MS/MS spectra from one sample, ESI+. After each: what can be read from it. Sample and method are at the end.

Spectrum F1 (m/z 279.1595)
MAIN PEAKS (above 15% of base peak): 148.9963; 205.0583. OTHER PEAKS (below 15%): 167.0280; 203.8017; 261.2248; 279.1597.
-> The ion is C16H23O4+. This scan alone may not settle the call. Much of the strong signal is not assigned to this ion. Observed at 641 s.

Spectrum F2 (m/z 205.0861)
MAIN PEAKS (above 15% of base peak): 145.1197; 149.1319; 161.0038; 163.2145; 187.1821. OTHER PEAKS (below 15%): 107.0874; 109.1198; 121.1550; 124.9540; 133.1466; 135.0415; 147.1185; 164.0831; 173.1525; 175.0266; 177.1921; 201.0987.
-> Best ion formula, uncertain: C12H13O3+. This scan alone may not settle the call. Much of the strong signal is not assigned to this ion. Observed at 638 s.

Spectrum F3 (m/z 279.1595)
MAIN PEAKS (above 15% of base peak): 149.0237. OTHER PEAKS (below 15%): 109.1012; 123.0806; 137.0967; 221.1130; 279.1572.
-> Tentatively Dibutyl phthalate, CCCCOC(=O)c1ccccc1C(=O)OCCCC or a related isomer (C16H22O4, [M+H]+). Likely class: Benzene and substituted derivatives. Observed at 640 s.
Annotated peaks: 279.1572 precursor | 149.0237 C8H5O3+
Ranked candidates for C16H22O4 [M+H]+: Dibutyl phthalate, CCCCOC(=O)c1ccccc1C(=O)OCCCC, p=0.51 | Diisobutyl phthalate, CC(C)COC(=O)c1ccccc1C(=O)OCC(C)C, p=0.07 | MEHP, CCCCC(CC)COC(=O)c1ccccc1C(=O)O, p=0.05 | not listed, p=0.37

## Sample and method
Species: Homo sapiens
Instrument: LTQ Velos ETD
Method: lipidomics LC-MS/MS positive mode
Clinical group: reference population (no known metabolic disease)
Material: cerebrospinal fluid
Project: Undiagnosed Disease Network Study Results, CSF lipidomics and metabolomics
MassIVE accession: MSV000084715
